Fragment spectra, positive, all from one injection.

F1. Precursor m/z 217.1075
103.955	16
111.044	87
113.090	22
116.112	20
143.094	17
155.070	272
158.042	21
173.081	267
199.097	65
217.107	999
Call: Ion formula probably C10H17O5+. The call may need more than this one scan. Estimated probability 0.56. It comes off at 3.9 min.
Peaks: 111.044: C6H7O2+ | 155.070: C8H11O3+ (loss of C2H6O2) | 173.081: C8H13O4+ (loss of C2H4O) | 199.097: C10H15O4+ (loss of H2O) | 217.107: C10H17O5+ precursor
Chance of each structure: bis(2-hydroxyethyl) hexanedioate, O=C(CCCCC(=O)OCCO)OCCO as [M+H-H2O]+ 7% | Lactone G (AA-DEG), O=C1CCCCC(=O)OCCOCCO1 as [M+H]+ 7% | 6-[2-(2-hydroxyethoxy)ethoxy]-6-oxohexanoic acid, O=C(O)CCCCC(=O)OCCOCCO as [M+H-H2O]+ 5% | none of these 81%

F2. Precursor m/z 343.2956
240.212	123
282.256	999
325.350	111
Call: Ion formula probably C19H39N2O3+. Estimated probability 0.88. It comes off at 4.3 min.
Chance of each structure for C19H38N2O3 [M+H]+: Lauramidopropyl betaine, CCCCCCCCCCCC(=O)NCCC[N+](C)(C)CC(=O)[O-] 30% | none of these 70%

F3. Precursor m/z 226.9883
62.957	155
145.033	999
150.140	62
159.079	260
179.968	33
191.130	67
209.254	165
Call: Likely inorganic or metal-containing ion. This scan alone may not settle the call. Estimated probability 0.78. It comes off at 2.8 min.

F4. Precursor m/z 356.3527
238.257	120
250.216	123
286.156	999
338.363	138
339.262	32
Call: Composition C22H46NO2+; not identified further. Much of the strong signal is not assigned to this ion. It comes off at 3.3 min.

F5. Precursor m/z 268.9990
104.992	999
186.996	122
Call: Probably not a sample metabolite as such: salt cluster ion, C6H9O6Na4+. Estimated probability 0.97. It comes off at 2.8 min.

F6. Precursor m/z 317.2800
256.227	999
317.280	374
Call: Ion formula probably C17H37N2O3+. This scan alone may not settle the call. Estimated probability 0.70. It comes off at 4.0 min.
Peaks: 256.227: C15H30NO2+ (loss of C2H7NO) | 317.280: C17H37N2O3+ precursor

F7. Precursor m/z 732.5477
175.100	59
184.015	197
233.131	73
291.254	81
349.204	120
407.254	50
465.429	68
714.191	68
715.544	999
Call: Composition C36H78NO13+; not identified further. This scan alone may not settle the call. It comes off at 4.4 min.

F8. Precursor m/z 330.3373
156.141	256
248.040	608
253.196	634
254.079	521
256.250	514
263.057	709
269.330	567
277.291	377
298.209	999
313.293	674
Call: Ion formula probably C20H44NO2+. Much of the strong signal is not assigned to this ion. It comes off at 3.2 min.

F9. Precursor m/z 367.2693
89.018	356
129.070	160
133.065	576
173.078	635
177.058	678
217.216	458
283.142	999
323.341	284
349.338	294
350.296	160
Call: Composition C18H39O7+; not identified further. This scan alone may not settle the call. Much of the strong signal is not assigned to this ion. It comes off at 3.6 min.

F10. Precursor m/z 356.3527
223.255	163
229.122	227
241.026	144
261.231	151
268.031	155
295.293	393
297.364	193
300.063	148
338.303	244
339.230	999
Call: Ion formula probably C22H46NO2+. Much of the strong signal is not assigned to this ion. It comes off at 2.9 min.

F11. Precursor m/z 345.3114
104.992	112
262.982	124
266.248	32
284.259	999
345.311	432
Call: Ion formula probably C19H41N2O3+. Estimated probability 0.54. It comes off at 4.3 min.
Peaks: 284.259: C17H34NO2+ (loss of C2H7NO) | 345.311: C19H41N2O3+ precursor
Chance of each structure for C19H40N2O3 [M+H]+: C[N+](C)([O-])CCCNC(=O)CCCCCCCCCCCCCO (in silico) 13% | none of these 87%

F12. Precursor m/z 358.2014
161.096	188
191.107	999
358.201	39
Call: [M+NH4]+ of C21H24O4; best candidate, uncertain: Bisphenol A diglycidyl ether, CC(C)(c1ccc(OCC2CO2)cc1)c1ccc(OCC2CO2)cc1. This scan alone may not settle the call. Estimated probability 0.55. It comes off at 4.2 min.
Peaks: 161.096: C11H13O+ | 191.107: C12H15O2+ | 358.201: C21H28NO4+ precursor
Chance of each structure for C21H24O4 [M+NH4]+: Bisphenol A diglycidyl ether, CC(C)(c1ccc(OCC2CO2)cc1)c1ccc(OCC2CO2)cc1 55% | none of these 45%

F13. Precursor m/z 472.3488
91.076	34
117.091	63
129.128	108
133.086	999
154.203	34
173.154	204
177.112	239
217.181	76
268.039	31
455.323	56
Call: [M+NH4]+ of C22H46O9; best candidate, uncertain: CCCCCCOCCOCCOCCOCCOCCOCCOCCOCCO. Likely class: Organooxygen compounds. Estimated probability 0.65. It comes off at 3.5 min.
Peaks: 117.091: C6H13O2+ | 129.128: C8H17O+ | 133.086: C6H13O3+ | 173.154: C10H21O2+ | 177.112: C8H17O4+ | 455.323: C22H47O9+ (loss of NH3)
Chance of each structure for C22H46O9 [M+NH4]+: CCCCCCOCCOCCOCCOCCOCCOCCOCCOCCO 65% | CCC(C)CCOCCOCCOCCOCCOCCOCCOCCOCCO 8% | none of these 27%

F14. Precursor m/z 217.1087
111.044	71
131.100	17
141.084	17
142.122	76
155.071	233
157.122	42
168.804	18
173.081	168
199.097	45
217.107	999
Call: Low-mass fragments fit 173.081 C8H13O4+, 157.122 C9H17O2+, 155.071 C8H11O3+, 111.044 C6H7O2+. It comes off at 3.1 min.

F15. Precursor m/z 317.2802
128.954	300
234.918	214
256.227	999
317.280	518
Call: Likely formula C17H36N2O3 ([M+H]+, ion C17H37N2O3+). This scan alone may not settle the call. Estimated probability 0.79. It comes off at 2.9 min.
Peaks: 256.227: C15H30NO2+ (loss of C2H7NO) | 317.280: C17H37N2O3+ precursor
Chance of each structure for C17H36N2O3 [M+H]+: O=C(CCCCCCCCCCCO)NCCCNCCO (in silico) 6% | CCCCCCCCCC(O)CC(=O)NCCCNCCO (in silico) 6% | none of these 88%

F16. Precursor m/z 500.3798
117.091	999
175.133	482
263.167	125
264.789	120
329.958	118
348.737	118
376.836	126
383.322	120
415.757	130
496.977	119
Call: [M+NH4]+ of C24H50O9; best candidate, uncertain: PPG (8), CC(O)COC(C)COC(C)COC(C)COC(C)COC(C)COC(C)COC(C)CO. It comes off at 3.4 min.

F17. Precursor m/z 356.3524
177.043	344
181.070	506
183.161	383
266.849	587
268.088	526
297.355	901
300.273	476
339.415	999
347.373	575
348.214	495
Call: Ion formula probably C22H46NO2+. Much of the strong signal is not assigned to this ion. It comes off at 4.0 min.

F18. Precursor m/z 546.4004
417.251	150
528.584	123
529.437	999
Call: Composition C29H56NO8+; not identified further. This scan alone may not settle the call. Much of the strong signal is not assigned to this ion. It comes off at 4.2 min.

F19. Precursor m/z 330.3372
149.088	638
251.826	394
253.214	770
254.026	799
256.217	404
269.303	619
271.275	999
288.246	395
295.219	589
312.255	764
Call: Ion formula probably C20H44NO2+. Much of the strong signal is not assigned to this ion. It comes off at 3.8 min.

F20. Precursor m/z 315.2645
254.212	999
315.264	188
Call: Ion formula probably C17H35N2O3+. Estimated probability 0.51. It comes off at 3.0 min.
Peaks: 254.212: C15H28NO2+ (loss of C2H7NO) | 315.264: C17H35N2O3+ precursor

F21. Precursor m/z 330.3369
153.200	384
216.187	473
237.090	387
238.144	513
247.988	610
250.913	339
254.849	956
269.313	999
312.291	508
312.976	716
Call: Ion formula probably C20H44NO2+. Much of the strong signal is not assigned to this ion. It comes off at 4.2 min.

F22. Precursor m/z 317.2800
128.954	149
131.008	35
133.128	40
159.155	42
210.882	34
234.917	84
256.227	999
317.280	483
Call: Likely formula C17H36N2O3 ([M+H]+, ion C17H37N2O3+). This scan alone may not settle the call. Estimated probability 0.79. It comes off at 3.2 min.
Peaks: 256.227: C15H30NO2+ (loss of C2H7NO) | 317.280: C17H37N2O3+ precursor
Chance of each structure for C17H36N2O3 [M+H]+: O=C(CCCCCCCCCCCO)NCCCNCCO (in silico) 6% | CCCCCCCCCC(O)CC(=O)NCCCNCCO (in silico) 6% | none of these 88%

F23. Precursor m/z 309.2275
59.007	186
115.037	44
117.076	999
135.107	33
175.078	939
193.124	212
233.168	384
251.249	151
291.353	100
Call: Ion formula probably C15H33O6+. This scan alone may not settle the call. Much of the strong signal is not assigned to this ion. It comes off at 3.0 min.

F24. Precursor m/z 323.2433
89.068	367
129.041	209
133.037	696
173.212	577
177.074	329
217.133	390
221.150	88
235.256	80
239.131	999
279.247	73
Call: Composition C16H35O6+; not identified further. This scan alone may not settle the call. Much of the strong signal is not assigned to this ion. It comes off at 3.7 min.

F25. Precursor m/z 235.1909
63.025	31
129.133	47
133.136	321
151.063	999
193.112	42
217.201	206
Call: Ion formula probably C12H27O4+. This scan alone may not settle the call. Much of the strong signal is not assigned to this ion. It comes off at 3.8 min.

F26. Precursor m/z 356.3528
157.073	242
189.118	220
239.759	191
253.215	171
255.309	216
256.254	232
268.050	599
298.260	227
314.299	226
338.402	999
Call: Ion formula probably C22H46NO2+. Much of the strong signal is not assigned to this ion. It comes off at 4.3 min.

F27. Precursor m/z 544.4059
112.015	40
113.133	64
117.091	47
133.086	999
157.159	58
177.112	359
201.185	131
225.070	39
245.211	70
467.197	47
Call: [M+NH4]+ of C26H54O10; best candidate, uncertain: CCCCCCCCOCCOCCOCCOCCOCCOCCOCCOCCOCCO. Estimated probability 0.54. It comes off at 4.5 min.
Peaks: 113.133: C8H17+ | 117.091: C6H13O2+ | 133.086: C6H13O3+ | 157.159: C10H21O+ | 177.112: C8H17O4+ | 201.185: C12H25O2+ | 245.211: C14H29O3+
Chance of each structure for C26H54O10 [M+NH4]+: CCCCCCCCOCCOCCOCCOCCOCCOCCOCCOCCOCCO 54% | CCCCC(CC)COCCOCCOCCOCCOCCOCCOCCOCCOCCO 6% | none of these 40%

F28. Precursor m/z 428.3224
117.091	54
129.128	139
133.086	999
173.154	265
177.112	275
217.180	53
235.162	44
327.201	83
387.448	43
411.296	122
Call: [M+NH4]+ of C20H42O8; best candidate, uncertain: CCCCCCOCCOCCOCCOCCOCCOCCOCCO. Estimated probability 0.51. It comes off at 3.5 min.
Peaks: 117.091: C6H13O2+ | 129.128: C8H17O+ | 133.086: C6H13O3+ | 173.154: C10H21O2+ | 177.112: C8H17O4+ | 217.180: C12H25O3+ | 327.201: C14H31O8+ | 411.296: C20H43O8+ (loss of NH3)
Chance of each structure for C20H42O8 [M+NH4]+: CCCCCCOCCOCCOCCOCCOCCOCCOCCO 51% | CCC(C)CCOCCOCCOCCOCCOCCOCCOCCO 10% | CC(C)(C)CCOCCOCCOCCOCCOCCOCCOCCO 6% | CCCC(C)COCCOCCOCCOCCOCCOCCOCCO 3% | none of these 30%

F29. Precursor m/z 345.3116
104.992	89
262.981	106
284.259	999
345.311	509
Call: Ion formula probably C19H41N2O3+. Estimated probability 0.54. It comes off at 3.4 min.
Peaks: 284.259: C17H34NO2+ (loss of C2H7NO) | 345.311: C19H41N2O3+ precursor
Chance of each structure for C19H40N2O3 [M+H]+: C[N+](C)([O-])CCCNC(=O)CCCCCCCCCCCCCO (in silico) 13% | none of these 87%

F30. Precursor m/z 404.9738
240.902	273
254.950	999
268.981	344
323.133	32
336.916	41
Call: Likely inorganic or metal-containing ion. Estimated probability 0.65. It comes off at 2.8 min.

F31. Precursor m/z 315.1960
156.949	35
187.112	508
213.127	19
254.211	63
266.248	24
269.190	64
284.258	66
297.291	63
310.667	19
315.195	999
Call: Ion formula probably C20H27O3+. This scan alone may not settle the call. Estimated probability 0.69. It comes off at 3.8 min.
Peaks: 187.112: C13H15O+ | 269.190: C19H25O+ (loss of CH2O2) | 315.195: C20H27O3+ precursor
Chance of each structure for C20H26O3 [M+H]+: CC(C)c1ccc2c(c1)C(=O)CC1C(C)(C(=O)O)CCCC21C 10% | none of these 90%

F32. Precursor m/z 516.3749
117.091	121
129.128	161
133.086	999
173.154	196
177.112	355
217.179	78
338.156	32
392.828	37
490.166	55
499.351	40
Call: [M+NH4]+ of C24H50O10; best candidate, uncertain: CCCCCCOCCOCCOCCOCCOCCOCCOCCOCCOCCO. Likely class: Organooxygen compounds. Estimated probability 0.62. It comes off at 3.4 min.
Peaks: 117.091: C6H13O2+ | 129.128: C8H17O+ | 133.086: C6H13O3+ | 173.154: C10H21O2+ | 177.112: C8H17O4+
Chance of each structure for C24H50O10 [M+NH4]+: CCCCCCOCCOCCOCCOCCOCCOCCOCCOCCOCCO 62% | CCC(C)CCOCCOCCOCCOCCOCCOCCOCCOCCOCCO (in silico) 3% | none of these 35%

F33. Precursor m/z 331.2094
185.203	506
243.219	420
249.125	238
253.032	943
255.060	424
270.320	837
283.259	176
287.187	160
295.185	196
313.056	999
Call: Composition C15H32NaO6+; not identified further. Another ion of the same compound would help confirm this. Much of the strong signal is not assigned to this ion. It comes off at 2.9 min.

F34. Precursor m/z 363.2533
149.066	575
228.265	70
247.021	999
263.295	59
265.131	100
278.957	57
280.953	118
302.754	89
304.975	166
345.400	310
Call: Ion formula probably C22H35O4+. This scan alone may not settle the call. Much of the strong signal is not assigned to this ion. It comes off at 3.1 min.

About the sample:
Source: Homo sapiens
Acquired on: LTQ Orbitrap Velos
Study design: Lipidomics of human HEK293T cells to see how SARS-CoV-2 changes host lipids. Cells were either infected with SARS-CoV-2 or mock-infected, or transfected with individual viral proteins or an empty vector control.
Run details: time: 48 h; strain: HEK293T; material: cells; treatment: viral protein E plasmid
Title: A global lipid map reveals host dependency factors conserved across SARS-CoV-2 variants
